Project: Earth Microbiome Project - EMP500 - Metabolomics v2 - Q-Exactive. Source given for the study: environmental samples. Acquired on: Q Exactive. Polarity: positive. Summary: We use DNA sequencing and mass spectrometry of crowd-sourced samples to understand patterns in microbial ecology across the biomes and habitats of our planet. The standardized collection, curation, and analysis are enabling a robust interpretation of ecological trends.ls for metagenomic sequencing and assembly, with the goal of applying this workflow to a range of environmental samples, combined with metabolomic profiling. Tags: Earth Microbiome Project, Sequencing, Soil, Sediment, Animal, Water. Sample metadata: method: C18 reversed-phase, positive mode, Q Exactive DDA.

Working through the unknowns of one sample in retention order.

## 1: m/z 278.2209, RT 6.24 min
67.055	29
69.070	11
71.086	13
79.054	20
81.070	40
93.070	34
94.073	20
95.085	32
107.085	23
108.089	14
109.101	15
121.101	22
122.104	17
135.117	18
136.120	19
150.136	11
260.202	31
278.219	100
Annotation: Low-mass fragments fit 109.101 C8H13+, 107.085 C8H11+, 95.085 C7H11+, 93.070 C7H9+, 81.070 C6H9+, 79.054 C6H7+, 71.086 C5H11+, 69.070 C5H9+, 67.055 C5H7+. No formula scored well. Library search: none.

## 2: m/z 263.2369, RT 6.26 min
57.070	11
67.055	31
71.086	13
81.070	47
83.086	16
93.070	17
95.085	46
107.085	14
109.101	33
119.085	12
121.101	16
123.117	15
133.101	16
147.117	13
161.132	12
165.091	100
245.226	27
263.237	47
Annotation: The ion is C18H31O+.
Assigned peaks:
- 57.070 C4H9+
- 67.055 C5H7+
- 71.086 C5H11+
- 81.070 C6H9+
- 83.086 C6H11+
- 93.070 C7H9+
- 95.085 C7H11+
- 107.085 C8H11+
- 109.101 C8H13+
- 119.085 C9H11+
- 123.117 C9H15+
- 147.117 C11H15+
- 161.132 C12H17+
- 245.226 C18H29+ (H2O lost)
- 263.237 C18H31O+ (precursor)

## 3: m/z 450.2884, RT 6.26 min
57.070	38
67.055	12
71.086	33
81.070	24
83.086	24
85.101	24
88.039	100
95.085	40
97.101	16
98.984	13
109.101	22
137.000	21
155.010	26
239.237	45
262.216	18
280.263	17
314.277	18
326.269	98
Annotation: Likely formula C22H43NO6S ([M+H]+, ion C22H44NO6S+).
Assigned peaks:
- 57.070 C4H9+
- 67.055 C5H7+
- 71.086 C5H11+
- 81.070 C6H9+
- 83.086 C6H11+
- 85.101 C6H13+
- 88.039 C3H6NO2+
- 95.085 C7H11+
- 97.101 C7H13+
- 109.101 C8H13+
- 239.237 C16H31O+
- 280.263 C18H34NO+
- 326.269 C19H36NO3+

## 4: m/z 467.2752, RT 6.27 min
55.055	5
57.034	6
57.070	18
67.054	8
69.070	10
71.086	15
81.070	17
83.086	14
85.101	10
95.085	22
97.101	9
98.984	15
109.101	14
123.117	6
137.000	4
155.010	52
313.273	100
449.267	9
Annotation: Best ion formula, uncertain: C22H44O8P+. Likely class: Glycerophospholipids.
Assigned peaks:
- 55.055 C4H7+
- 57.034 C3H5O+
- 57.070 C4H9+
- 67.054 C5H7+
- 69.070 C5H9+
- 71.086 C5H11+
- 81.070 C6H9+
- 83.086 C6H11+
- 85.101 C6H13+
- 95.085 C7H11+
- 97.101 C7H13+
- 98.984 H4O4P+
- 109.101 C8H13+
- 123.117 C9H15+
- 137.000 C3H6O4P+
- 155.010 C3H8O5P+
- 313.273 C19H37O3+
- 449.267 C22H42O7P+ (H2O lost)

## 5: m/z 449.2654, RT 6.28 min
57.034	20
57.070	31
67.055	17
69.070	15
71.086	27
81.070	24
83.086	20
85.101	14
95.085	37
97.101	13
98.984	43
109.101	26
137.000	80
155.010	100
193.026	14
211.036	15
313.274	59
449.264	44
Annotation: Best ion formula, uncertain: C22H42O7P+. This ion alone may not settle the call.
Assigned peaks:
- 57.034 C3H5O+
- 57.070 C4H9+
- 67.055 C5H7+
- 69.070 C5H9+
- 71.086 C5H11+
- 81.070 C6H9+
- 83.086 C6H11+
- 85.101 C6H13+
- 95.085 C7H11+
- 97.101 C7H13+
- 98.984 H4O4P+
- 109.101 C8H13+
- 137.000 C3H6O4P+
- 155.010 C3H8O5P+
- 193.026 C6H10O5P+
- 211.036 C6H12O6P+
- 313.274 C19H37O3+
- 449.264 C22H42O7P+ (precursor)

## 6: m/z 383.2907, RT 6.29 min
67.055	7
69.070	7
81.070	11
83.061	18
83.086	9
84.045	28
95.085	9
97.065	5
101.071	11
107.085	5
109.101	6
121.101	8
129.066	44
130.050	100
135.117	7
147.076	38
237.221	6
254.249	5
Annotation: A weak lead: FA 16:1 amide of glutamine, C21H38N2O4, [M+H]+.
Assigned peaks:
- 67.055 C5H7+
- 69.070 C5H9+
- 81.070 C6H9+
- 83.061 C4H7N2+
- 83.086 C6H11+
- 84.045 C4H6NO+
- 95.085 C7H11+
- 97.065 C6H9O+
- 101.071 C4H9N2O+
- 107.085 C8H11+
- 109.101 C8H13+
- 129.066 C5H9N2O2+
- 130.050 C5H8NO3+
- 147.076 C5H11N2O3+
- 237.221 C16H29O+
- 254.249 C16H32NO+

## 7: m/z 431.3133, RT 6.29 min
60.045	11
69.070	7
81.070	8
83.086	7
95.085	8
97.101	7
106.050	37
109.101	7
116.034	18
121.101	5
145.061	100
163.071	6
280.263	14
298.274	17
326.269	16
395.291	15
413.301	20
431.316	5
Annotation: Best ion formula, uncertain: C25H44NaO4+. This ion alone may not settle the call. Some main peaks are unassigned, so the spectrum may be mixed.

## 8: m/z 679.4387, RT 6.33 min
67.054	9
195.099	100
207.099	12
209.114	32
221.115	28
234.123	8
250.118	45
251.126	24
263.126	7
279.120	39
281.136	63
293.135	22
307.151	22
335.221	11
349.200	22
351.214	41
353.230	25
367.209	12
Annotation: Low-mass fragments fit 67.054 C5H7+. Ranked ion formulas (unconfirmed): C36H64NaO10+ (score 0.16, explains 95%). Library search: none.

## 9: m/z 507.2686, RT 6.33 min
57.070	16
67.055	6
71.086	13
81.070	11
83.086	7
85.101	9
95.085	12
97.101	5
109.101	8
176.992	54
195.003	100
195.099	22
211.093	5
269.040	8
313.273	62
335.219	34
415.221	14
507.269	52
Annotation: Probably LPG 16:0, C22H45O9P, as [M+Na]+.
Assigned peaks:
- 57.070 C4H9+
- 67.055 C5H7+
- 71.086 C5H11+
- 81.070 C6H9+
- 83.086 C6H11+
- 85.101 C6H13+
- 95.085 C7H11+
- 97.101 C7H13+
- 109.101 C8H13+
- 176.992 C3H7NaO5P+
- 195.003 C3H9NaO6P+
- 195.099 C9H16NaO3+
- 211.093 C9H16NaO4+
- 269.040 C6H15NaO8P+
- 313.273 C19H37O3+
- 415.221 C19H37NaO6P+ (C3H8O3 lost)
- 507.269 C22H45NaO9P+ (precursor)

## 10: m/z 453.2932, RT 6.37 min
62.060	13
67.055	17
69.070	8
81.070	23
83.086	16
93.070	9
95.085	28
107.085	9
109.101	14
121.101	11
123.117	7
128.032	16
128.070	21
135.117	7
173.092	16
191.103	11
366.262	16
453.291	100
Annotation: Likely formula C22H42N2O6 ([M+Na]+, ion C22H42N2NaO6+). This scan alone may not settle the call.
Ranked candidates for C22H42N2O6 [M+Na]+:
- N-3-hydroxy-13-methyl-hexadecanoyl glycyl-serine, CC(C)CCCCCCCCCCCC(O)CC(=O)NCC(=O)NC(CO)C(=O)O: 0.08
- CCCCCCCCCCCCCCCC(=O)NC(CO)C(=O)NC(CO)C(=O)O (in silico): 0.04
- none of these: 0.88
Assigned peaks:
- 62.060 C2H8NO+
- 67.055 C5H7+
- 69.070 C5H9+
- 81.070 C6H9+
- 83.086 C6H11+
- 93.070 C7H9+
- 95.085 C7H11+
- 107.085 C8H11+
- 109.101 C8H13+
- 123.117 C9H15+
- 128.032 C3H7NNaO3+
- 128.070 C6H10NO2+
- 173.092 C7H13N2O3+
- 191.103 C7H15N2O4+
- 366.262 C19H37NNaO4+ (C3H5NO2 lost)
- 453.291 C22H42N2NaO6+ (precursor)

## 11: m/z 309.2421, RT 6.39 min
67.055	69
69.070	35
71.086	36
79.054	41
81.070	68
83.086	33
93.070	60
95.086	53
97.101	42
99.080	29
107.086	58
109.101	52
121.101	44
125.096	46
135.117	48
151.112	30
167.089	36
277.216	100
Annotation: A weak lead: FA 18:3;O methyl ester, C19H32O3, [M+H]+.
Assigned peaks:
- 67.055 C5H7+
- 69.070 C5H9+
- 71.086 C5H11+
- 79.054 C6H7+
- 81.070 C6H9+
- 83.086 C6H11+
- 93.070 C7H9+
- 95.086 C7H11+
- 97.101 C7H13+
- 99.080 C6H11O+
- 107.086 C8H11+
- 109.101 C8H13+
- 125.096 C8H13O+
- 151.112 C10H15O+
- 277.216 C18H29O2+ (CH4O lost)

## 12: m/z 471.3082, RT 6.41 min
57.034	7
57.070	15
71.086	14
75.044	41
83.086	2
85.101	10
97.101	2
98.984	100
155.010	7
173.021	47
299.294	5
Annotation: A weak lead: LPG O-16:0, C22H47O8P, [M+H]+.
Assigned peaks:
- 57.034 C3H5O+
- 57.070 C4H9+
- 71.086 C5H11+
- 75.044 C3H7O2+
- 85.101 C6H13+
- 98.984 H4O4P+
- 155.010 C3H8O5P+
- 173.021 C3H10O6P+
- 299.294 C19H39O2+

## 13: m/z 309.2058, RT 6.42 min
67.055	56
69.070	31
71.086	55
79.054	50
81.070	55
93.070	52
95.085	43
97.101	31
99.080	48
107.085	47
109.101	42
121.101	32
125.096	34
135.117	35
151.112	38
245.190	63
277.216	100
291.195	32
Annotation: The ion is C18H29O4+.
Assigned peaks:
- 67.055 C5H7+
- 69.070 C5H9+
- 71.086 C5H11+
- 79.054 C6H7+
- 81.070 C6H9+
- 93.070 C7H9+
- 95.085 C7H11+
- 97.101 C7H13+
- 99.080 C6H11O+
- 107.085 C8H11+
- 109.101 C8H13+
- 125.096 C8H13O+
- 151.112 C10H15O+
- 245.190 C17H25O+ (CH2O2 + H2O lost)
- 291.195 C18H27O3+ (H2O lost)

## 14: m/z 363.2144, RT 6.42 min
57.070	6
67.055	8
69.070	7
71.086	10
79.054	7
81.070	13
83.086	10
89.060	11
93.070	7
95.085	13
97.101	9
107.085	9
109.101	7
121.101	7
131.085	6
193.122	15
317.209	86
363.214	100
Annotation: Best ion formula, uncertain: C19H32NaO5+.
Assigned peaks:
- 57.070 C4H9+
- 67.055 C5H7+
- 69.070 C5H9+
- 71.086 C5H11+
- 79.054 C6H7+
- 81.070 C6H9+
- 83.086 C6H11+
- 93.070 C7H9+
- 95.085 C7H11+
- 97.101 C7H13+
- 107.085 C8H11+
- 109.101 C8H13+
- 131.085 C10H11+
- 193.122 C12H17O2+
- 317.209 C18H30NaO3+ (CH2O2 lost)
- 363.214 C19H32NaO5+ (precursor)

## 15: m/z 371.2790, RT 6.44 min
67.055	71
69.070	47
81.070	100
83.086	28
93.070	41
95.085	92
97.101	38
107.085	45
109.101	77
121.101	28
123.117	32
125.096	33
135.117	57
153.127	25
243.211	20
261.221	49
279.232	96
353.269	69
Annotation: Likely formula C21H38O5 ([M+H]+, ion C21H39O5+).
Assigned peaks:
- 67.055 C5H7+
- 69.070 C5H9+
- 81.070 C6H9+
- 83.086 C6H11+
- 93.070 C7H9+
- 95.085 C7H11+
- 97.101 C7H13+
- 107.085 C8H11+
- 109.101 C8H13+
- 123.117 C9H15+
- 125.096 C8H13O+
- 153.127 C10H17O+
- 243.211 C18H27+
- 261.221 C18H29O+
- 279.232 C18H31O2+ (C3H8O3 lost)
- 353.269 C21H37O4+ (H2O lost)

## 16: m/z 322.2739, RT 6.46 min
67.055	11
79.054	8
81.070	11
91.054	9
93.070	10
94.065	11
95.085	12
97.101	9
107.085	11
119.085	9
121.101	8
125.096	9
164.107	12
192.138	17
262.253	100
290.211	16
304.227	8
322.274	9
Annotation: A weak lead: Cer 20:2;O2, C20H37NO3, [M+H-H2O]+.
Assigned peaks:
- 67.055 C5H7+
- 79.054 C6H7+
- 81.070 C6H9+
- 91.054 C7H7+
- 93.070 C7H9+
- 94.065 C6H8N+
- 95.085 C7H11+
- 97.101 C7H13+
- 107.085 C8H11+
- 119.085 C9H11+
- 125.096 C8H13O+
- 164.107 C10H14NO+
- 192.138 C12H18NO+
- 262.253 C18H32N+ (C2H4O2 lost)
- 322.274 C20H36NO2+ (precursor)

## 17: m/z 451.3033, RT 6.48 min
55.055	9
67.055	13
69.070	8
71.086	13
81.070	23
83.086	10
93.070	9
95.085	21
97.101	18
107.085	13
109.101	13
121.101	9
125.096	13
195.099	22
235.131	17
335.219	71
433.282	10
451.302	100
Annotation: Best ion formula, uncertain: C24H44NaO6+.
Assigned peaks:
- 55.055 C4H7+
- 67.055 C5H7+
- 69.070 C5H9+
- 71.086 C5H11+
- 81.070 C6H9+
- 83.086 C6H11+
- 93.070 C7H9+
- 95.085 C7H11+
- 97.101 C7H13+
- 107.085 C8H11+
- 109.101 C8H13+
- 125.096 C8H13O+
- 195.099 C9H16NaO3+
- 235.131 C12H20NaO3+
- 335.219 C18H32NaO4+
- 451.302 C24H44NaO6+ (precursor)

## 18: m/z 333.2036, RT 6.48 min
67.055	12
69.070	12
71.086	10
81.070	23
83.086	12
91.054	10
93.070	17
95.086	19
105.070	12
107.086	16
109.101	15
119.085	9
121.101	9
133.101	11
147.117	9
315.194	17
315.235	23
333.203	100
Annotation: Best ion formula, uncertain: C18H30NaO4+.
Assigned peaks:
- 67.055 C5H7+
- 69.070 C5H9+
- 71.086 C5H11+
- 81.070 C6H9+
- 83.086 C6H11+
- 91.054 C7H7+
- 93.070 C7H9+
- 95.086 C7H11+
- 105.070 C8H9+
- 107.086 C8H11+
- 109.101 C8H13+
- 119.085 C9H11+
- 147.117 C11H15+
- 315.194 C18H28NaO3+ (H2O lost)
- 333.203 C18H30NaO4+ (precursor)

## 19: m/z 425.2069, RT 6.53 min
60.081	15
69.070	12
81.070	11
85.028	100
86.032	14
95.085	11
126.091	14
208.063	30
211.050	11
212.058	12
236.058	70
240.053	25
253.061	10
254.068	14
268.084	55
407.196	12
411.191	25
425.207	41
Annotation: [M+H]+ of C24H28N2O5; a weak lead is COC(=O)c1cccc2nc3c(C(O)C(CCCC(C)C)C(=O)OC)cccc3nc12 or something close to it.
Ranked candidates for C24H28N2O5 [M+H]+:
- COC(=O)c1cccc2nc3c(C(O)C(CCCC(C)C)C(=O)OC)cccc3nc12: 0.18
- streptophenazine O, CCCCCCCC(C(=O)O)C(O)c1cccc2nc3c(C(=O)OC)cccc3nc12: 0.10
- CCC(C)CCCC(C(=O)OC)C(O)c1cccc2nc3c(C(=O)O)cccc3nc12: 0.09
- Streptophenazine N, COC(=O)c1cccc2nc3c(C(O)C(CCCCC(C)C)C(=O)O)cccc3nc12: 0.09
- COC(=O)C(CCCCC(C)C)C(O)c1cccc2nc3c(C(=O)O)cccc3nc12 (in silico): 0.03
- none of these: 0.51
Assigned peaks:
- 60.081 C3H10N+
- 69.070 C5H9+
- 81.070 C6H9+
- 85.028 C4H5O2+
- 95.085 C7H11+
- 126.091 C7H12NO+
- 208.063 C13H8N2O+•
- 211.050 C12H7N2O2+
- 212.058 C12H8N2O2+•
- 236.058 C14H8N2O2+•
- 240.053 C13H8N2O3+•
- 253.061 C14H9N2O3+
- 254.068 C14H10N2O3+•
- 268.084 C15H12N2O3+•
- 407.196 C24H27N2O4+ (H2O lost)
- 411.191 C23H27N2O5+ (CH2 lost)
- 425.207 C24H29N2O5+ (precursor)

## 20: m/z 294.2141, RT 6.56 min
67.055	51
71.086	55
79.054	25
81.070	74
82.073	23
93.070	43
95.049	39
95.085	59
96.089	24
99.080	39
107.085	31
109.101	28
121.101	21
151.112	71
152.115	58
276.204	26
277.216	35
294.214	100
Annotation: The ion is C18H29O3+. The selected precursor is its M+1 isotope peak.

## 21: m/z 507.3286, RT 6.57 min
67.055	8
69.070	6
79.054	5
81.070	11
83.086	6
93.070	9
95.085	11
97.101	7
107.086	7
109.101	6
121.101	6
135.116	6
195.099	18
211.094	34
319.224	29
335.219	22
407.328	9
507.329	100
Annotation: Low-mass fragments fit 109.101 C8H13+, 107.086 C8H11+, 97.101 C7H13+, 95.085 C7H11+, 93.070 C7H9+, 83.086 C6H11+, 81.070 C6H9+, 79.054 C6H7+, 69.070 C5H9+, 67.055 C5H7+. Ranked ion formulas (unconfirmed): C27H48NaO7+ (score 0.19, explains 91%). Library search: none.

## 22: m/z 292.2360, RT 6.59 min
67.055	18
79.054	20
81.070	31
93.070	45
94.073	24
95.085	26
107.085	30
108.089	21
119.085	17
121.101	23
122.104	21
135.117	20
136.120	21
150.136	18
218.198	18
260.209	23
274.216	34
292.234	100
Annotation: The ion is C19H31O2+. The selected precursor is its M+1 isotope peak.

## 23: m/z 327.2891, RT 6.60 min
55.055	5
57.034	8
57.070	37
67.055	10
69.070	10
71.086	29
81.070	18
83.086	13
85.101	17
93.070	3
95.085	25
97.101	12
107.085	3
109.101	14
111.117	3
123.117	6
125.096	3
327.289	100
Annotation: A weak lead: MG 17:0, C20H40O4, [M+H-H2O]+.
Assigned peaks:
- 55.055 C4H7+
- 57.034 C3H5O+
- 57.070 C4H9+
- 67.055 C5H7+
- 69.070 C5H9+
- 71.086 C5H11+
- 81.070 C6H9+
- 83.086 C6H11+
- 85.101 C6H13+
- 93.070 C7H9+
- 95.085 C7H11+
- 97.101 C7H13+
- 107.085 C8H11+
- 109.101 C8H13+
- 111.117 C8H15+
- 123.117 C9H15+
- 125.096 C8H13O+
- 327.289 C20H39O3+ (precursor)

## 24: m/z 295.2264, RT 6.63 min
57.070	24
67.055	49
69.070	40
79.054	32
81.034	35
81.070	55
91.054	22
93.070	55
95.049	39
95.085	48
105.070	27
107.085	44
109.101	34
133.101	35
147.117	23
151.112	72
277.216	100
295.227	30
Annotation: A weak lead: FA 18:3;O, C18H30O3, [M+H]+.
Assigned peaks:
- 57.070 C4H9+
- 67.055 C5H7+
- 69.070 C5H9+
- 79.054 C6H7+
- 81.034 C5H5O+
- 81.070 C6H9+
- 91.054 C7H7+
- 93.070 C7H9+
- 95.049 C6H7O+
- 95.085 C7H11+
- 105.070 C8H9+
- 107.085 C8H11+
- 109.101 C8H13+
- 147.117 C11H15+
- 151.112 C10H15O+
- 277.216 C18H29O2+ (H2O lost)
- 295.227 C18H31O3+ (precursor)

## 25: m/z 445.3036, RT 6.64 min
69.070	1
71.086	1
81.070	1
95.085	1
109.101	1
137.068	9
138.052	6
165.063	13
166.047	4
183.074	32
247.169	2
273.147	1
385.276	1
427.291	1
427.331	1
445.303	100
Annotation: Best ion formula, uncertain: C24H42N2NaO4+.
Assigned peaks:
- 137.068 C5H10N2NaO+
- 138.052 C5H9NNaO2+
- 165.063 C6H10N2NaO2+
- 166.047 C6H9NNaO3+
- 183.074 C6H12N2NaO3+
- 247.169 C16H23O2+
- 445.303 C24H42N2NaO4+ (precursor)
